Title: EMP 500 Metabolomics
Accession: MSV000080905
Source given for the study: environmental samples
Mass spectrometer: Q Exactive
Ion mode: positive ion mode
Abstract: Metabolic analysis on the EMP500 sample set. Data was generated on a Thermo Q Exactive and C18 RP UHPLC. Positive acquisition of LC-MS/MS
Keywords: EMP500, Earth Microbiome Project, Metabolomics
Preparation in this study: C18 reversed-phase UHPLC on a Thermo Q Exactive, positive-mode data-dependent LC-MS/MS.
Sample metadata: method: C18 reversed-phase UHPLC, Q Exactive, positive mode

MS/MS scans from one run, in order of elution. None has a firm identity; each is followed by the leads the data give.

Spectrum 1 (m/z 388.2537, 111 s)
m/z 371.2276 height 11 id C16H35O9+ (loss of NH3)
m/z 324.1743 height 1
m/z 283.1752 height 1
m/z 221.1379 height 6
m/z 195.1225 height 8 id C8H19O5+ (*OCCOCCOCCOCCO)
m/z 177.1120 height 25 id C8H17O4+ (*CCOCCOCCOCCO)
m/z 161.0803 height 1
m/z 134.0895 height 2
m/z 133.0859 height 58
m/z 131.0704 height 3
m/z 117.0546 height 4
m/z 100.0473 height 5
m/z 99.0440 height 13 id C5H7O2+
m/z 90.0633 height 1
m/z 89.0597 height 100 id C4H9O2+ (*CCOCCO)
m/z 87.0440 height 9 id C4H7O2+
m/z 73.0287 height 3
m/z 59.0496 height 1
What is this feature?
Likely Octaethylene glycol, OCCOCCOCCOCCOCCOCCOCCOCCO (C16H34O9, [M+NH4]+).
Candidates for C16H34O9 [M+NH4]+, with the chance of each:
  Octaethylene glycol, OCCOCCOCCOCCOCCOCCOCCOCCO 0.77
  other 0.23

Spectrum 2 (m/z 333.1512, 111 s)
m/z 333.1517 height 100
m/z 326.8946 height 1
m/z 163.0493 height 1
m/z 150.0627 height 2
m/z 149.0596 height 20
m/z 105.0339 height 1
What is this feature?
Not annotated.

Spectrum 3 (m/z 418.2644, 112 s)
m/z 351.2010 height 4
m/z 219.1221 height 2
m/z 177.1127 height 2
m/z 175.0964 height 11 id C8H15O4+
m/z 157.0859 height 4
m/z 133.0858 height 13
m/z 131.0702 height 14 id C6H11O3+
m/z 117.0908 height 3
m/z 113.0596 height 10 id C6H9O2+
m/z 103.0389 height 2
m/z 95.0491 height 3
m/z 89.0597 height 21 id C4H9O2+
m/z 88.0474 height 2
m/z 87.0441 height 100 id C4H7O2+
m/z 73.0652 height 3
m/z 73.0286 height 5 id C3H5O2+
m/z 69.0338 height 2
m/z 59.0494 height 3
What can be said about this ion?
Tentatively COC(O)COCCOCCOCCOCCOCCOCCOCCO or a related isomer (C17H36O10, [M+NH4]+).
Candidates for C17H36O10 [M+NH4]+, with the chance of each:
  COC(O)COCCOCCOCCOCCOCCOCCOCCO 0.17
  other 0.83

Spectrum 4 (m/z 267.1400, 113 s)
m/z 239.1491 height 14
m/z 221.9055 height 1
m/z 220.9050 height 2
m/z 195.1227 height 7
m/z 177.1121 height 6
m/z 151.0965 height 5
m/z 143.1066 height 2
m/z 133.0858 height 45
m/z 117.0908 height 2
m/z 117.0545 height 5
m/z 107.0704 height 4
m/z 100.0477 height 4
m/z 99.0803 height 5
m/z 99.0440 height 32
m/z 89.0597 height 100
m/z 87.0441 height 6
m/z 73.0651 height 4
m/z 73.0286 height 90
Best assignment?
Fragments with one fitting formula: 99.0440 C5H7O2+, 89.0597 C4H9O2+, 87.0441 C4H7O2+, 73.0286 C3H5O2+. Commonly read as 89.0597 (polyethylene glycol unit), though other structures fit.

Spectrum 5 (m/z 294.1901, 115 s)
m/z 249.1318 height 5 id C11H21O6+ (loss of C2H7N)
m/z 224.7795 height 4
m/z 173.2262 height 3
m/z 173.0672 height 4
m/z 133.0858 height 8
m/z 103.0389 height 7 id C4H7O3+ (loss of C9H21NO3)
m/z 100.0471 height 4
m/z 99.0440 height 100 id C5H7O2+ (loss of C8H21NO4)
m/z 89.0599 height 17 id C4H9O2+
m/z 87.0441 height 9 id C4H7O2+
m/z 84.9598 height 6
m/z 73.0287 height 27 id C3H5O2+
m/z 63.9233 height 3
Annotation?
Ion formula probably C13H28NO6+.
Candidates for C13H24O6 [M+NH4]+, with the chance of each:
  2-[2-[2-(2-ethoxyethoxy)ethoxy]ethoxy]ethyl prop-2-enoate, C=CC(=O)OCCOCCOCCOCCOCC 0.12
  other 0.88

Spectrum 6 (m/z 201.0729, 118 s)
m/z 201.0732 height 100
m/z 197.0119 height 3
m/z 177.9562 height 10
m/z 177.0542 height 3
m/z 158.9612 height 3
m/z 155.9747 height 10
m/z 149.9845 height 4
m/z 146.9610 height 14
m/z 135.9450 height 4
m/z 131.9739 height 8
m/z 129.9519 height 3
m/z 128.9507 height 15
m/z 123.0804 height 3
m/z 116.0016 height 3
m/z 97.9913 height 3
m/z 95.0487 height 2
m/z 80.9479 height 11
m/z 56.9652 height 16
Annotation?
Likely inorganic or metal-containing ion.

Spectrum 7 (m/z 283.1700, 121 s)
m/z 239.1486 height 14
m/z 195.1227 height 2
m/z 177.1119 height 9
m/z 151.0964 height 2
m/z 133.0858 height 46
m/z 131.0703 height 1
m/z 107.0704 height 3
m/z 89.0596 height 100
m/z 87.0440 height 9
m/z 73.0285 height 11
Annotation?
Fragments with one fitting formula: 89.0596 C4H9O2+, 87.0440 C4H7O2+, 73.0285 C3H5O2+. Commonly read as 89.0596 (polyethylene glycol unit), though other structures fit.

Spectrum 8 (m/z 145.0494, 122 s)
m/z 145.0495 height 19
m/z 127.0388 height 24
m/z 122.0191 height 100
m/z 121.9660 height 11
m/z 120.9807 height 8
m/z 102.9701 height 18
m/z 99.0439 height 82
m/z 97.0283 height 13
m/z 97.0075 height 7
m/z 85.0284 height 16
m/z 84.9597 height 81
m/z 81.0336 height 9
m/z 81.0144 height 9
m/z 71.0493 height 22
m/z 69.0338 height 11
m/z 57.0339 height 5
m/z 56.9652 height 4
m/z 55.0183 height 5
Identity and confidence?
Ion formula probably C6H9O4+. Much of the strong signal is not assigned to this ion.

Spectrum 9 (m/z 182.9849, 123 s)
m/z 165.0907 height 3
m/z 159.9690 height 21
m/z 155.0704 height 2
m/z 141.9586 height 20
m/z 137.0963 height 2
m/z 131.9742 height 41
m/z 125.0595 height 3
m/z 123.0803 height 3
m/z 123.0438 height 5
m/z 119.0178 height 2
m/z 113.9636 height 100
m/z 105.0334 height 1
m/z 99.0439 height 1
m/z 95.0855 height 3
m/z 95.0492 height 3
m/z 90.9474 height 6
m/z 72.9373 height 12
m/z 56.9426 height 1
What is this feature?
Likely inorganic or metal-containing ion.

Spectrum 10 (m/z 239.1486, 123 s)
m/z 239.1485 height 5 id precursor
m/z 195.1227 height 11 id C8H19O5+ (loss of C2H4O)
m/z 177.1121 height 4 id C8H17O4+ (*CCOCCOCCOCCO)
m/z 175.0961 height 1
m/z 163.0754 height 2
m/z 151.0966 height 3
m/z 134.0891 height 1
m/z 133.0858 height 37
m/z 107.0700 height 3
m/z 105.0332 height 2
m/z 90.0630 height 2
m/z 89.0597 height 100 id C4H9O2+ (*CCOCCO)
m/z 87.0440 height 4 id C4H7O2+ (loss of C6H16O4)
m/z 73.0286 height 12 id C3H5O2+ (loss of C7H18O4)
m/z 59.0495 height 2
Annotation?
Likely pentaethylene glycol, OCCOCCOCCOCCOCCO (C10H22O6, [M+H]+). Class: Organooxygen compounds.
Candidates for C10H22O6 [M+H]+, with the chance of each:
  pentaethylene glycol, OCCOCCOCCOCCOCCO 0.88
  other 0.12

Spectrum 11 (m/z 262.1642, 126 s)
m/z 221.7975 height 7
m/z 219.1745 height 6
m/z 168.1153 height 6
m/z 163.0410 height 6
m/z 154.8383 height 6
m/z 134.1402 height 5
m/z 105.0336 height 6 id C7H5O+ (loss of C5H19NO4)
m/z 90.9767 height 9
m/z 89.0596 height 7 id C4H9O2+ (loss of C8H15NO3)
m/z 87.0441 height 100 id C4H7O2+ (loss of C8H17NO3)
m/z 84.9601 height 23
m/z 57.0008 height 5
What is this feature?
Ion formula probably C12H24NO5+.

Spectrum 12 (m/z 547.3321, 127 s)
m/z 447.3434 height 2
m/z 327.2019 height 1
m/z 205.1073 height 3
m/z 177.1123 height 11 id C8H17O4+ (*CCOCCOCCOCCO)
m/z 161.0804 height 6 id C7H13O4+
m/z 133.0858 height 51
m/z 131.0704 height 1
m/z 117.0544 height 11 id C5H9O3+
m/z 107.0701 height 2
m/z 103.0392 height 1
m/z 99.0440 height 100 id C5H7O2+
m/z 89.0597 height 90 id C4H9O2+ (*CCOCCO)
m/z 87.0440 height 11 id C4H7O2+
m/z 73.0651 height 2
m/z 73.0287 height 8 id C3H5O2+
m/z 55.0183 height 3
Annotation?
Likely dodecaethylene glycol, OCCOCCOCCOCCOCCOCCOCCOCCOCCOCCOCCOCCO (C24H50O13, [M+H]+). Class: Organooxygen compounds.
Candidates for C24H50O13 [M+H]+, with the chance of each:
  dodecaethylene glycol, OCCOCCOCCOCCOCCOCCOCCOCCOCCOCCOCCOCCO 0.78
  other 0.22

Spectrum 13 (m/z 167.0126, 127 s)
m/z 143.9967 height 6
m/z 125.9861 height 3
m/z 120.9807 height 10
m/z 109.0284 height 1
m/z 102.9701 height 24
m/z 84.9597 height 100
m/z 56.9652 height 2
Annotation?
Likely inorganic or metal-containing ion.

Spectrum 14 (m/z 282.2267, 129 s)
m/z 239.1494 height 1
m/z 237.1694 height 6 id C11H25O5+ (loss of C2H7N)
m/z 219.1223 height 4
m/z 195.1230 height 1
m/z 179.1279 height 8 id C8H19O4+ (loss of C5H13NO)
m/z 177.1120 height 9
m/z 175.0965 height 1
m/z 151.0967 height 1
m/z 133.0858 height 40
m/z 131.0703 height 5 id C6H11O3+ (loss of C7H21NO2)
m/z 117.0910 height 6 id C6H13O2+ (loss of C7H19NO3)
m/z 107.0705 height 1
m/z 99.0443 height 1
m/z 89.0597 height 100 id C4H9O2+ (loss of C9H23NO3)
m/z 87.0441 height 34 id C4H7O2+ (loss of C9H25NO3)
m/z 74.9311 height 1
m/z 73.0651 height 4 id C4H9O+
m/z 73.0286 height 14 id C3H5O2+
Which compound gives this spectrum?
C13H32NO5+; most likely C13H28O5 as [M+NH4]+. No structure assigned. A better scan would help confirm this.

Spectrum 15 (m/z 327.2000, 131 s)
m/z 327.2012 height 2 id precursor
m/z 283.1748 height 8 id C12H27O7+ (loss of C2H4O)
m/z 239.1493 height 2
m/z 195.1230 height 2
m/z 177.1121 height 11 id C8H17O4+ (*CCOCCOCCOCCO)
m/z 155.0990 height 2
m/z 146.0939 height 2
m/z 133.0858 height 48
m/z 131.0701 height 2
m/z 124.0806 height 4
m/z 107.0704 height 2
m/z 102.0675 height 5
m/z 90.0631 height 3
m/z 89.0597 height 100 id C4H9O2+ (*CCOCCO)
m/z 87.0440 height 11 id C4H7O2+
m/z 80.0545 height 7
m/z 73.0286 height 19 id C3H5O2+
m/z 58.0416 height 4
What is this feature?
Likely heptaethylene glycol, OCCOCCOCCOCCOCCOCCOCCO (C14H30O8, [M+H]+). Class: Organooxygen compounds.
Candidates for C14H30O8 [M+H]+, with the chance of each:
  heptaethylene glycol, OCCOCCOCCOCCOCCOCCOCCO 0.73
  other 0.27

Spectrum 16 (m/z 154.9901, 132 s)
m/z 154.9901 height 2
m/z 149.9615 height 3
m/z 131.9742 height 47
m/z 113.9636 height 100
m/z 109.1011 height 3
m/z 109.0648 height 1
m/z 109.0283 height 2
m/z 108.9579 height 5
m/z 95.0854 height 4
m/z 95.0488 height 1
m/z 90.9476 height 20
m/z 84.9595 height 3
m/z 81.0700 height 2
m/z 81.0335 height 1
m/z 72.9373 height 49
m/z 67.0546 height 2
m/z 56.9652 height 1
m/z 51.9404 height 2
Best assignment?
Likely inorganic or metal-containing ion.

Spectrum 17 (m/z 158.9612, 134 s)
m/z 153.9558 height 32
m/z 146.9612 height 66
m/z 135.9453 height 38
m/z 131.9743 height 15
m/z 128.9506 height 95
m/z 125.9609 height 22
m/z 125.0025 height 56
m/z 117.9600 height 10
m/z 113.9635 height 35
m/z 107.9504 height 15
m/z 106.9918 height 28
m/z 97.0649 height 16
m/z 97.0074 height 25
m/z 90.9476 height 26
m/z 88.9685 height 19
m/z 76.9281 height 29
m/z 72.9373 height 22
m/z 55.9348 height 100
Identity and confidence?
Likely inorganic or metal-containing ion.

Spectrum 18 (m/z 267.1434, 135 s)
m/z 249.1703 height 4
m/z 239.1488 height 12 id C10H23O6+ (loss of CO)
m/z 195.1224 height 8 id C8H19O5+ (loss of C3H4O2)
m/z 177.1114 height 4 id C8H17O4+ (loss of C3H6O3)
m/z 151.0966 height 10 id C6H15O4+ (loss of C5H8O3)
m/z 149.0809 height 24 id C6H13O4+ (loss of C5H10O3)
m/z 143.1065 height 9 id C8H15O2+ (loss of C3H8O5)
m/z 133.0858 height 44
m/z 132.0736 height 13
m/z 131.0702 height 93 id C6H11O3+ (loss of C5H12O4)
m/z 99.0806 height 2
m/z 89.0597 height 100 id C4H9O2+ (loss of C7H14O5)
m/z 88.0475 height 5
m/z 87.0441 height 62 id C4H7O2+ (loss of C7H16O5)
m/z 83.0856 height 4 id C6H11+ (loss of C5H12O7)
m/z 81.0700 height 2
m/z 73.0286 height 87 id C3H5O2+ (loss of C8H18O5)
m/z 57.0703 height 6 id C4H9+
What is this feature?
C11H23O7+; most likely C11H22O7 as [M+H]+. No structure assigned.
Candidates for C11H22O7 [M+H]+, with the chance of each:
  O=COCCOCCOCCOCCOCCO (in silico) 0.19
  other 0.81

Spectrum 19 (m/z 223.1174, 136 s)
m/z 200.9719 height 6
m/z 199.9967 height 3
m/z 195.1227 height 10 id C8H19O5+ (loss of CO)
m/z 177.9563 height 5
m/z 176.9806 height 3
m/z 159.9691 height 5
m/z 156.9832 height 4
m/z 155.9746 height 9
m/z 151.0967 height 3
m/z 141.9583 height 5
m/z 133.0859 height 19
m/z 131.9739 height 1
m/z 117.0915 height 1
m/z 113.9635 height 6
m/z 107.0702 height 4
m/z 89.0597 height 52 id C4H9O2+ (loss of C5H10O4)
m/z 73.0650 height 3
m/z 73.0286 height 100 id C3H5O2+ (loss of C6H14O4)
What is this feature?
[M+H]+ of C9H18O6; best candidate, uncertain: 2-[2-[2-(2-hydroxyethoxy)ethoxy]ethoxy]ethyl formate, O=COCCOCCOCCOCCO. Class: Carboxylic acids and derivatives.
Candidates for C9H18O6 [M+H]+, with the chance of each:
  2-[2-[2-(2-hydroxyethoxy)ethoxy]ethoxy]ethyl formate, O=COCCOCCOCCOCCO 0.50
  other 0.50

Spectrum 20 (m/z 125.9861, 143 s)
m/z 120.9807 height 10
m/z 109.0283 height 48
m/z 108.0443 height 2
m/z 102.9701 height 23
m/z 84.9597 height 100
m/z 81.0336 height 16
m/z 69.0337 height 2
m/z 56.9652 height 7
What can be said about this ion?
Probably not a sample metabolite as such: calcium adduct ion, CaC3H4NO2+.

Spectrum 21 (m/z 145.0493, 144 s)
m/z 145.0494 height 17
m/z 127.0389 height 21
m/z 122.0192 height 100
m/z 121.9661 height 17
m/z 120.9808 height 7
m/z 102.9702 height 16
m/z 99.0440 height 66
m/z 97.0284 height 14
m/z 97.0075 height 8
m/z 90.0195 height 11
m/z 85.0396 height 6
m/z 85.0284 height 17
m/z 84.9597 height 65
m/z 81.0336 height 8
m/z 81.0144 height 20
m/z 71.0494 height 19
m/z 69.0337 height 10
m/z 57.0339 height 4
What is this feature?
Ion formula probably C6H9O4+. Much of the strong signal is not assigned to this ion.

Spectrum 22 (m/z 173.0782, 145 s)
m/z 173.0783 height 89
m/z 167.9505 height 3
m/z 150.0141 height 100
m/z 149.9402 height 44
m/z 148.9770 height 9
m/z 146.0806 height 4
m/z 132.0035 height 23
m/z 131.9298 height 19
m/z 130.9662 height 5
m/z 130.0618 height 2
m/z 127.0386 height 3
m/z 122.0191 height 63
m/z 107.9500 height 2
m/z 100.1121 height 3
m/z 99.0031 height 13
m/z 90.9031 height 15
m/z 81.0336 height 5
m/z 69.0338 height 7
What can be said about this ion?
Ion formula probably C6H14NaO4+. A better scan would help confirm this. Much of the strong signal is not assigned to this ion.

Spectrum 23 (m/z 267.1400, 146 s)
m/z 249.1482 height 1
m/z 239.1485 height 8
m/z 223.1179 height 1
m/z 195.1225 height 7
m/z 177.1123 height 4
m/z 173.0105 height 1
m/z 151.0965 height 2
m/z 133.0858 height 45
m/z 117.0548 height 2
m/z 107.0703 height 2
m/z 99.0440 height 1
m/z 90.0628 height 1
m/z 89.0596 height 98
m/z 87.0440 height 2
m/z 80.9480 height 1
m/z 73.0286 height 100 id C3H5O2+ (loss of C12H18S)
m/z 66.8875 height 1
Annotation?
Ion formula probably C15H23O2S+. This ion alone may not settle the call.

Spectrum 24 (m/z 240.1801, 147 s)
m/z 223.1174 height 4
m/z 196.1269 height 1
m/z 195.1225 height 36 id C8H19O5+ (loss of C2H7N)
m/z 177.1118 height 6 id C8H17O4+ (loss of C2H9NO)
m/z 163.0752 height 1
m/z 151.0964 height 4
m/z 134.0891 height 4
m/z 133.0858 height 40
m/z 107.0701 height 5 id C4H11O3+ (loss of C6H15NO2)
m/z 90.0628 height 7
m/z 89.0596 height 100 id C4H9O2+ (loss of C6H17NO3)
m/z 87.0440 height 2
m/z 73.0286 height 31 id C3H5O2+ (loss of C7H21NO3)
m/z 59.0495 height 1
Identity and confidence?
[M+NH4]+ of C10H22O5; best candidate, uncertain: 3,6,9,12-Tetraoxatetradecan-1-ol, CCOCCOCCOCCOCCO. Class: Organooxygen compounds.
Candidates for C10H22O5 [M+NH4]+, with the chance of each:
  3,6,9,12-Tetraoxatetradecan-1-ol, CCOCCOCCOCCOCCO 0.54
  other 0.46

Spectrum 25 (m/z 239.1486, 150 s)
m/z 239.1481 height 6 id precursor
m/z 195.1226 height 11 id C8H19O5+ (loss of C2H4O)
m/z 177.1123 height 4
m/z 175.0967 height 1
m/z 163.0755 height 2
m/z 151.0963 height 3
m/z 133.0858 height 40
m/z 107.0702 height 3
m/z 105.0333 height 2
m/z 90.0631 height 2
m/z 89.0597 height 100 id C4H9O2+ (*CCOCCO)
m/z 87.0441 height 4 id C4H7O2+ (loss of C6H16O4)
m/z 73.0286 height 14 id C3H5O2+ (loss of C7H18O4)
m/z 59.0493 height 1
Which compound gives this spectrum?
Likely pentaethylene glycol, OCCOCCOCCOCCOCCO (C10H22O6, [M+H]+). Class: Organooxygen compounds.
Candidates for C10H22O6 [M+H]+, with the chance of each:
  pentaethylene glycol, OCCOCCOCCOCCOCCO 0.88
  other 0.12
